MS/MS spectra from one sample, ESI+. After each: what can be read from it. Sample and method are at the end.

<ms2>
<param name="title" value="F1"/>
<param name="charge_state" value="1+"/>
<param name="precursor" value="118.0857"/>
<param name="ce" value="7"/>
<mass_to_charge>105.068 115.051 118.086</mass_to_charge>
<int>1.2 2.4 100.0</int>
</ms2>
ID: Ion formula C5H12NO2+; adduct and structure open. This scan alone may not settle the call. Eluted at 311 s.

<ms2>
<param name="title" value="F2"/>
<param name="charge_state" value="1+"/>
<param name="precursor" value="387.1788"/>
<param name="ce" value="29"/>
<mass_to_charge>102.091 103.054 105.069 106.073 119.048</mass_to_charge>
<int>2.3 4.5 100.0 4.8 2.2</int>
<ion>"" "C8H7+" "C8H9+" "" ""</ion>
</ms2>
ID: Tentatively Cc1ccc(C2OC3COC(c4ccc(C)cc4)OC3C(C(O)CO)O2)cc1 (C22H26O6, [M+H]+). Estimated probability 0.51. Eluted at 318 s.
Structure candidates for C22H26O6 [M+H]+, most likely first: Cc1ccc(C2OC3COC(c4ccc(C)cc4)OC3C(C(O)CO)O2)cc1 (0.51); Cc1ccc(C2OCC(C3OC(c4ccc(C)cc4)OC3C(O)CO)O2)cc1 (0.05); Cc1ccc(C2OCC(C(O)C(O)C3COC(c4ccc(C)cc4)O3)O2)cc1 (0.04); not listed (0.40)

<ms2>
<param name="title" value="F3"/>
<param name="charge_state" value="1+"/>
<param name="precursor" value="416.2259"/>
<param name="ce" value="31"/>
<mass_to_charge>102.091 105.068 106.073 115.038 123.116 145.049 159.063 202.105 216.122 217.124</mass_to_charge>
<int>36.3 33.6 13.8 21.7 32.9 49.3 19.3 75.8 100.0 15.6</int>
<ion>"C5H12NO+" "" "" "C5H7O3+" "C9H15+" "C6H9O4+" "" "C9H16NO4+" "C10H18NO4+" ""</ion>
</ms2>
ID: Ion C20H34NO8+, likely [M+H]+ of C20H33NO8; structure open. This scan alone may not settle the call. Estimated probability 0.92. Eluted at 319 s.
Structure candidates for C20H33NO8 [M+H]+, most likely first: COC(=O)CCC(=O)OCCN1C(C)(C)CC(OC(=O)CCC(=O)O)CC1(C)C (in silico) (0.16); not listed (0.84)

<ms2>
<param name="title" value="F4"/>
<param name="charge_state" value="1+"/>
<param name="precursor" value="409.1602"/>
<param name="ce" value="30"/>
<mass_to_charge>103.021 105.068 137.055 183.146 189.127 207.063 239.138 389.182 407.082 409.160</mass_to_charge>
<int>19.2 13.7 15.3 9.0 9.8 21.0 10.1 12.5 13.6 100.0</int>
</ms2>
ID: Tentative composition C22H26NaO6+. Eluted at 321 s.

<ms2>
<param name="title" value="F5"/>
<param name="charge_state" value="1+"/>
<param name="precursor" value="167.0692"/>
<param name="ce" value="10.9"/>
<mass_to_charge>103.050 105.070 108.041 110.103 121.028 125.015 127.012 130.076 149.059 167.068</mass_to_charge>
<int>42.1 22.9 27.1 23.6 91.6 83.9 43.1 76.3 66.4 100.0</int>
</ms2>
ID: Ion formula C9H11O3+; adduct and structure open. Eluted at 326 s.

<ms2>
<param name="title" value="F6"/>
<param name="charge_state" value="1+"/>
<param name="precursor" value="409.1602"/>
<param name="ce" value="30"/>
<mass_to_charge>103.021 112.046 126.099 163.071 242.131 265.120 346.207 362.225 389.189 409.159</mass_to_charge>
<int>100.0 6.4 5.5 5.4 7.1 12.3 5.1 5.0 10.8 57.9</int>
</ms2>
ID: Tentative composition C22H26NaO6+. This scan alone may not settle the call. Some main peaks are unassigned, so the spectrum may be mixed. Eluted at 333 s.

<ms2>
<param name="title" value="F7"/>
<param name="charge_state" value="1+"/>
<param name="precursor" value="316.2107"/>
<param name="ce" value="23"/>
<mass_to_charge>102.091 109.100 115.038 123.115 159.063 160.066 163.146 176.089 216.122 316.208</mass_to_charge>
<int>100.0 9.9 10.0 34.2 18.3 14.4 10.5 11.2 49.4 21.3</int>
<ion>"C5H12NO+" "C8H13+" "C5H7O3+" "C9H15+" "" "" "C12H19+" "" "C10H18NO4+" "C16H30NO5+ precursor"</ion>
</ms2>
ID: Ion C16H30NO5+, likely [M+H]+ of C16H29NO5; structure open. Estimated probability 0.77. Eluted at 334 s.
Structure candidates for C16H29NO5 [M+H]+, most likely first: COC(=O)CCC(=O)OCCN1C(C)(C)CC(O)CC1(C)C (0.44); C=C(CC(=O)OC)OOCCN1C(C)(C)CC(O)CC1(C)C (0.16); not listed (0.40)

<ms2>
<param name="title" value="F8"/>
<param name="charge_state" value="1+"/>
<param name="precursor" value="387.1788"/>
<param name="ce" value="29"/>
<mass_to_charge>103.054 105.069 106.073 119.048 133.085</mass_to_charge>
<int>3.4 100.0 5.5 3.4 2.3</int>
<ion>"" "C8H9+" "" "" ""</ion>
</ms2>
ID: Tentatively Cc1ccc(C2OC3COC(c4ccc(C)cc4)OC3C(C(O)CO)O2)cc1 (C22H26O6, [M+H]+). Estimated probability 0.59. Eluted at 340 s.
Structure candidates for C22H26O6 [M+H]+, most likely first: Cc1ccc(C2OC3COC(c4ccc(C)cc4)OC3C(C(O)CO)O2)cc1 (0.59); not listed (0.41)

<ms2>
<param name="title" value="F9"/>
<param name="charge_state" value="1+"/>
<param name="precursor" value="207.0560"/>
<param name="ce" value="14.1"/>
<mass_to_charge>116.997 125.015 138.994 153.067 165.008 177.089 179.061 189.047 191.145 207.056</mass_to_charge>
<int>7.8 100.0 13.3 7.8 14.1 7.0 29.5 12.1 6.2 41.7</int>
<ion>"" "C7H6Cl+ loss of C5H6O" "C7H4ClO+ loss of C5H8" "" "" "" "C11H12Cl+ loss of CO" "" "" "C12H12ClO+ precursor"</ion>
</ms2>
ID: Tentative composition C12H12ClO+. Estimated probability 0.65. Eluted at 341 s.

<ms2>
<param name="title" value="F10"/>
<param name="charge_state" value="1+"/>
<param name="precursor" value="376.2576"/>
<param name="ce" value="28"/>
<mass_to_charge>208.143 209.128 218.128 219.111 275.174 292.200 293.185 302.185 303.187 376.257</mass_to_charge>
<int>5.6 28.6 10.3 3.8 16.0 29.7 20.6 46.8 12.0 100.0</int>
<ion>"C11H18N3O+" "" "C12H16N3O+" "C12H15N2O2+" "C16H23N2O2+" "C16H26N3O2+ loss of C5H8O" "C16H25N2O3+ loss of C5H9N" "C17H24N3O2+ loss of C4H10O" "" "C21H34N3O3+ precursor"</ion>
</ms2>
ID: Tentatively CC(C)(C)C(=O)Nc1cc(NC(=O)C(C)(C)C)cc(NC(=O)C(C)(C)C)c1 (C21H33N3O3, [M+H]+). Likely class: Benzene and substituted derivatives. Estimated probability 0.51. Eluted at 343 s.
Structure candidates for C21H33N3O3 [M+H]+, most likely first: CC(C)(C)C(=O)Nc1cc(NC(=O)C(C)(C)C)cc(NC(=O)C(C)(C)C)c1 (0.51); not listed (0.49)

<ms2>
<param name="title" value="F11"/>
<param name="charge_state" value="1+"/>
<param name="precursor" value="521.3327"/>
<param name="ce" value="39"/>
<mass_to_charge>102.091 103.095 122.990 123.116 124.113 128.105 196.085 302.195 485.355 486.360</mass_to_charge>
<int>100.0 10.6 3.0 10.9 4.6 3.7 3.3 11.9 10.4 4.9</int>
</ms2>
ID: Mass differences fit HCl to 485.355. Fragments with one fitting formula: 123.116 C9H15+, 102.091 C5H12NO+. Tentative formulas, best first: C24H49N4O6S+ 0.47; C26H50ClN2O6+ 0.33. Eluted at 345 s.

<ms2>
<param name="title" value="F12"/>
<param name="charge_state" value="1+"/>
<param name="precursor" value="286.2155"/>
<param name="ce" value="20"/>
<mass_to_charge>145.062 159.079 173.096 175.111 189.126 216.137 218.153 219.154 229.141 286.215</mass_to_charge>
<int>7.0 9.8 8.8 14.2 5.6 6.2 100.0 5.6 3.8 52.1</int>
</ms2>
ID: Mass differences fit C5H8 to 218.153. Tentative formulas, best first: C19H28NO+ 0.72. If right, neutral C19H27NO, [M+H]+. Assuming C19H28NO+: fragment formulas: 218.153 C14H20NO+, 216.137 C14H18NO+, 189.126 C13H17O+, 175.111 C12H15O+, 173.096 C12H13O+, 159.079 C11H11O+. Eluted at 347 s.

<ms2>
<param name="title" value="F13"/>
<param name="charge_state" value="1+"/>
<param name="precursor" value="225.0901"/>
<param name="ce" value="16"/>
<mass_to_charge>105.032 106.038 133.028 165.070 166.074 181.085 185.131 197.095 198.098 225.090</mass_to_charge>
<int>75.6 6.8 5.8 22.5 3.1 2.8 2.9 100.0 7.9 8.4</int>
<ion>"C7H5O+" "" "C8H5O2+ loss of C7H8" "C13H9+ loss of C2H4O2" "" "" "" "C14H13O+ loss of CO" "" "C15H13O2+ precursor"</ion>
</ms2>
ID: Tentatively methyl 2-hydroxy-2,2-diphenylacetate, COC(=O)C(O)(c1ccccc1)c1ccccc1 (C15H14O3, [M+H-H2O]+). Estimated probability 0.65. Eluted at 348 s.
Structure candidates for C15H14O3 [M+H-H2O]+, most likely first: methyl 2-hydroxy-2,2-diphenylacetate, COC(=O)C(O)(c1ccccc1)c1ccccc1 (0.65); not listed (0.35)

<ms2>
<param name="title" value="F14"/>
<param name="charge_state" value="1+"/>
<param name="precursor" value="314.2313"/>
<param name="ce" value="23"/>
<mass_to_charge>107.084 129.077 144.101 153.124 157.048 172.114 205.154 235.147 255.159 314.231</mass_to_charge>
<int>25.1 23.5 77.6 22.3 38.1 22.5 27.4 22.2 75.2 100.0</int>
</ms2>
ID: Ion formula C17H32NO4+; adduct and structure open. This scan alone may not settle the call. Eluted at 350 s.

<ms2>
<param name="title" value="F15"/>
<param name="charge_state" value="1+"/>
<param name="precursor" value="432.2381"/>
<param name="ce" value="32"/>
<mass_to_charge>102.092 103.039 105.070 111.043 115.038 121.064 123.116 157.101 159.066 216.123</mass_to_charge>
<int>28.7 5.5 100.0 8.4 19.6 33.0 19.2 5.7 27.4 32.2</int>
<ion>"" "C4H7O3+" "C8H9+" "C6H7O2+" "C5H7O3+" "C8H9O+" "C9H15+" "C12H13+" "C10H9NO+•" "C10H18NO4+"</ion>
</ms2>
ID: Ion formula C24H34NO6+; adduct and structure open. This scan alone may not settle the call. Estimated probability 0.97. Eluted at 350 s.

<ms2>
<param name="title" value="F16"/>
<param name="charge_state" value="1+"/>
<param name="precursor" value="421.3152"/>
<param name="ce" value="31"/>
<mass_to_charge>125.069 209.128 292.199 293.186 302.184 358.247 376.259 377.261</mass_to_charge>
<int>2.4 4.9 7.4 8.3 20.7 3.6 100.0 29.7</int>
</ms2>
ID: Tentative formulas, best first: C23H41N4O3+ 0.41. Eluted at 354 s.

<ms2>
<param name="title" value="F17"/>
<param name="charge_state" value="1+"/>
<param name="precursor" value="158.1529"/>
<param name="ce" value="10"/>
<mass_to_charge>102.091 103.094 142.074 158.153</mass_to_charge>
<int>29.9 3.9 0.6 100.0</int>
<ion>"C5H12NO+ loss of C4H8" "" "" "C9H20NO+ precursor"</ion>
</ms2>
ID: Ion C9H20NO+, likely [M+H]+ of C9H19NO; structure open. Estimated probability 0.78. Eluted at 358 s.

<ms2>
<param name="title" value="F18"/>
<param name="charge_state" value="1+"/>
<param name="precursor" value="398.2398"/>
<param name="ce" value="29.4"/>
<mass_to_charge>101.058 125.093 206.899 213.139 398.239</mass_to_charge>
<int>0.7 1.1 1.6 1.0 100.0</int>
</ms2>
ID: Ion formula C21H33N3NaO3+; adduct and structure open. Another ion of the same compound would help confirm this. Eluted at 358 s.

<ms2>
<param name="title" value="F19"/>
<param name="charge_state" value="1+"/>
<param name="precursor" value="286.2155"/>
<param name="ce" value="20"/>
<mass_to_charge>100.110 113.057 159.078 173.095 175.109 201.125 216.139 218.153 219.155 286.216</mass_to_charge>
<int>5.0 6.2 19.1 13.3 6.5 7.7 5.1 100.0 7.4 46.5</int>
<ion>"" "" "" "C12H13O+" "" "" "" "C14H20NO+ loss of C5H8" "" "C19H28NO+ precursor"</ion>
</ms2>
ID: Tentative composition C19H28NO+. This scan alone may not settle the call. Estimated probability 0.85. Eluted at 358 s.
Structure candidates for C19H27NO [M+H]+, most likely first: Pentazocine, CC(C)=CCN1CCC2(C)c3cc(O)ccc3CC1C2C (0.24); CC(C)=CCN1C2CCCC(c3cccc(O)c3)(C2)C1C (0.11); CC(C)=CCN1CCC2(C)c3cc(O)ccc3CCC2C1 (0.04); not listed (0.61)

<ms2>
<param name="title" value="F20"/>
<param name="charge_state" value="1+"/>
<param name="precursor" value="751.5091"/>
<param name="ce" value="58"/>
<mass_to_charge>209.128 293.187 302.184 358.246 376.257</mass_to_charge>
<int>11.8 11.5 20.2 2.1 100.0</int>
<ion>"C11H17N2O2+" "" "C17H24N3O2+" "" "C21H34N3O3+"</ion>
</ms2>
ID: Tentative composition C42H67N6O6+. Likely class: Benzene and substituted derivatives. Estimated probability 0.81. Eluted at 361 s.

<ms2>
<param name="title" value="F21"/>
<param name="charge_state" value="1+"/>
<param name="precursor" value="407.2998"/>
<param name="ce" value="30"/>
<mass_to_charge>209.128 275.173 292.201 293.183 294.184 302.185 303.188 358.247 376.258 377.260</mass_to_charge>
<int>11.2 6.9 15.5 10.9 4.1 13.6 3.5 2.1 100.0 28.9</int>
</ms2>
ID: Mass differences fit CH5N to 376.258. Tentative formulas, best first: C22H39N4O3+ 0.55. If right, neutral C22H38N4O3, [M+H]+. Assuming C22H39N4O3+: fragments: 376.258 C21H34N3O3+, 293.183 C16H25N2O3+, 292.201 C16H26N3O2+, 275.173 C16H23N2O2+, 209.128 C11H17N2O2+. Eluted at 361 s.

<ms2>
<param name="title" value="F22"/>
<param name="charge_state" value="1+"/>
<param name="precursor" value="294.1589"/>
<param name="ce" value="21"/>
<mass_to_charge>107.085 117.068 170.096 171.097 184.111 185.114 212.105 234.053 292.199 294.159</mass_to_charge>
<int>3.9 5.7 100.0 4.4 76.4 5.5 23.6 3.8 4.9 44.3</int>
<ion>"" "C9H9+" "C12H12N+" "" "C13H14N+" "" "C14H14NO+ loss of C4H6N2" "" "" "C18H20N3O+ precursor"</ion>
</ms2>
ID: Tentatively ondansetron, Cc1nccn1CC1CCc2c(c3ccccc3n2C)C1=O (C18H19N3O, [M+H]+). Likely class: Indoles and derivatives. Estimated probability 0.68. Eluted at 361 s.
Structure candidates for C18H19N3O [M+H]+, most likely first: ondansetron, Cc1nccn1CC1CCc2c(c3ccccc3n2C)C1=O (0.68); not listed (0.32)

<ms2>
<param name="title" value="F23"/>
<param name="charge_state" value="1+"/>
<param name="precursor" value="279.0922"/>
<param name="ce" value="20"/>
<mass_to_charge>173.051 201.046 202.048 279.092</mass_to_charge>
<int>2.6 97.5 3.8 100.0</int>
<ion>"" "C12H10OP+ (piece *P(=O)(c1ccccc1)c1ccccc1)" "" "C18H16OP+ precursor"</ion>
</ms2>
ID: Likely Triphenylphosphine oxide, O=P(c1ccccc1)(c1ccccc1)c1ccccc1 (C18H15OP, [M+H]+). Likely class: Benzene and substituted derivatives. Estimated probability 0.72. Eluted at 365 s.
Structure candidates for C18H15OP [M+H]+, most likely first: Triphenylphosphine oxide, O=P(c1ccccc1)(c1ccccc1)c1ccccc1 (0.72); not listed (0.28)

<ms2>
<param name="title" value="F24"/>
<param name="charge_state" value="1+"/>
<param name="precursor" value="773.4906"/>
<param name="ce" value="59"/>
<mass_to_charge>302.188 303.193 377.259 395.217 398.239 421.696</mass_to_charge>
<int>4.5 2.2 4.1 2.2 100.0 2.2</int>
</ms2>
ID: Tentatively CC(C)(C)C(=O)Nc1cc(NC(=O)C(C)(C)C)cc(NC(=O)C(C)(C)C)c1 (C21H33N3O3, [2M+Na]+). Likely class: Benzene and substituted derivatives. Another ion of the same compound would help confirm this. Estimated probability 0.65. Eluted at 365 s.

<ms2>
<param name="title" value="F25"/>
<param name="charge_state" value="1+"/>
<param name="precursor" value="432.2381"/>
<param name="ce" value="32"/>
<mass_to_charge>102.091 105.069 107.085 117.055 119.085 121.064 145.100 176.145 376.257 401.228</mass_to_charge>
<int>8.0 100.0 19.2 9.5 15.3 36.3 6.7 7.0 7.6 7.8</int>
<ion>"" "C8H9+" "C8H11+" "" "C9H11+" "C8H9O+" "C11H13+" "" "" ""</ion>
</ms2>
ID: Ion C24H34NO6+, likely [M+NH4]+ of C24H30O6; structure open. This scan alone may not settle the call. Estimated probability 0.91. Eluted at 365 s.

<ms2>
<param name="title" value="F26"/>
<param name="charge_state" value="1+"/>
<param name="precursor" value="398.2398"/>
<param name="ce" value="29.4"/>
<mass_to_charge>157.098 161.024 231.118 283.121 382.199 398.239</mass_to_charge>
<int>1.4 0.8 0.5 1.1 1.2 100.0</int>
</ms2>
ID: Ion formula C21H33N3NaO3+; adduct and structure open. Another ion of the same compound would help confirm this. Eluted at 368 s.

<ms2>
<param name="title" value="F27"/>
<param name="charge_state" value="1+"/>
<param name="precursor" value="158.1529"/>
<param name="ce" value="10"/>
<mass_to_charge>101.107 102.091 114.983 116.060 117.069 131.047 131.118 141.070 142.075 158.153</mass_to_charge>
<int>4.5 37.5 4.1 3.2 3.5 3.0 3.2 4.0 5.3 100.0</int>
<ion>"" "C5H12NO+ loss of C4H8" "" "" "" "" "" "" "" "C9H20NO+ precursor"</ion>
</ms2>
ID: Ion C9H20NO+, likely [M+H]+ of C9H19NO; structure open. This scan alone may not settle the call. Estimated probability 0.81. Eluted at 369 s.

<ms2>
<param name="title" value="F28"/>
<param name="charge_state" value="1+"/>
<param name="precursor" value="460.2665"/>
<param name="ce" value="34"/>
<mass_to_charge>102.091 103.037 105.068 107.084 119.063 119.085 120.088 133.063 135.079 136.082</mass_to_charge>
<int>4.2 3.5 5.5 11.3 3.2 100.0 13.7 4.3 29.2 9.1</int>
<ion>"" "" "" "" "" "C9H11+" "" "C9H9O+" "C9H11O+" ""</ion>
</ms2>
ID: Tentative composition C26H38NO6+. This scan alone may not settle the call. Estimated probability 0.70. Eluted at 369 s.

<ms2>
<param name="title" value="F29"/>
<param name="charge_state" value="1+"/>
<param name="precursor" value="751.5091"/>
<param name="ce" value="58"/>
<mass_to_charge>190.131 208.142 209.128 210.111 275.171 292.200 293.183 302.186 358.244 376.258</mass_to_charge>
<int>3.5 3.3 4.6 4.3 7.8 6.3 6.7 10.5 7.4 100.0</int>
<ion>"" "" "C11H17N2O2+" "C11H16NO3+" "" "C16H26N3O2+" "" "C19H26O3+•" "" "C21H34N3O3+"</ion>
</ms2>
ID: Tentative composition C42H67N6O6+. Likely class: Benzene and substituted derivatives. Estimated probability 0.81. Eluted at 371 s.

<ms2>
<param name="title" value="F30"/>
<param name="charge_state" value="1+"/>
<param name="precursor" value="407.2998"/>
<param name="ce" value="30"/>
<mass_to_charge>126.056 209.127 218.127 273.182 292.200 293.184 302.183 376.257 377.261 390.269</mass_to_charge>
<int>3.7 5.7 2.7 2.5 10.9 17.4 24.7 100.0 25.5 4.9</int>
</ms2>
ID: Mass differences fit CH5N to 376.257. Tentative formulas, best first: C22H39N4O3+ 0.29. Eluted at 371 s.

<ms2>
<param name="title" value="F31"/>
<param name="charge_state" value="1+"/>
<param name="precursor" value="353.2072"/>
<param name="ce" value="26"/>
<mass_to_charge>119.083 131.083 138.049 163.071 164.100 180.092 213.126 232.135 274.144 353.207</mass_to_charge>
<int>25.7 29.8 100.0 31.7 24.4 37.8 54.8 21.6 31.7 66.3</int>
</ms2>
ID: Ion formula C21H30NaO3+; adduct and structure open. Another ion of the same compound would help confirm this. Some main peaks are unassigned, so the spectrum may be mixed. Eluted at 371 s.

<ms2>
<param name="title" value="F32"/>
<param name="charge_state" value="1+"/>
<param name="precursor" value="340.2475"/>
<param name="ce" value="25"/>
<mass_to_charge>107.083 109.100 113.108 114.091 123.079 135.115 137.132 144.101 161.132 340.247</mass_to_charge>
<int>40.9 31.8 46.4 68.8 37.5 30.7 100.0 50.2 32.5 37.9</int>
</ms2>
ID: Tentative composition C19H34NO4+. Eluted at 372 s.

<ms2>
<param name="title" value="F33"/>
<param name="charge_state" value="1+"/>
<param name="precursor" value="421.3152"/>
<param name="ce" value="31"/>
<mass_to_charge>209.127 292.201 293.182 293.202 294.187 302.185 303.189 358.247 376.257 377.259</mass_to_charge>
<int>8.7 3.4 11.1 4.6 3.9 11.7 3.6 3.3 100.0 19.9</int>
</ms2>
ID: Mass differences fit C2H7N to 376.257. Tentative formulas, best first: C23H41N4O3+ 0.28. Eluted at 375 s.

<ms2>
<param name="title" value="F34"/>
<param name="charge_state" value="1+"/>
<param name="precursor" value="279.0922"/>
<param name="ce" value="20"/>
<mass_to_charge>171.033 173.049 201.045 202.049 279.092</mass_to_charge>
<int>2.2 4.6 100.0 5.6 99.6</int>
<ion>"" "" "C12H10OP+ loss of C6H6" "" "C18H16OP+ precursor"</ion>
</ms2>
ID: Ion C18H16OP+, likely [M+H]+ of C18H15OP; structure open. Likely class: Benzene and substituted derivatives. This scan alone may not settle the call. Estimated probability 0.93. Eluted at 375 s.
Structure candidates for C18H15OP [M+H]+, most likely first: Triphenylphosphine oxide, O=P(c1ccccc1)(c1ccccc1)c1ccccc1 (0.10); not listed (0.90)

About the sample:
Sample origin: Homo sapiens
Mass spectrometer: Agilent 6550 QTOF
Sample: clinical group: unexplained infertility; material: follicular fluid; method: RPLC positive mode; fertility status: UI; sample source: Follicular fluid
Dataset: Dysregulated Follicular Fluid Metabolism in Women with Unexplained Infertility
